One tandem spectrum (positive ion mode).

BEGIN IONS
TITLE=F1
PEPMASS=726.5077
276.2680 999 C19H34N+
197.0797 654 C10H13O4+
585.4979 653 C35H70O4P+
184.0751 474 C12H10NO+
589.5599 363 C39H73O3+
589.5208 361 C38H69O4+
153.1271 282 C10H17O+
123.1141 220
277.2689 214
237.1111 197 C13H17O4+
337.2750 197 C21H37O3+
587.4988 195
108.0866 174
263.2360 169 C18H31O+
END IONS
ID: Best ion formula, uncertain: C40H73NO8P+. Elutes at 539 s.

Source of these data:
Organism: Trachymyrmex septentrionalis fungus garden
Instrument: maXis
Sample: material: fungus garden; extract: dichloromethane-methanol 2:1; method: reverse phase C18, ESI positive, maXis Q-TOF; latitude and longitude as deposited: 33.08 N, 81.77 W
Data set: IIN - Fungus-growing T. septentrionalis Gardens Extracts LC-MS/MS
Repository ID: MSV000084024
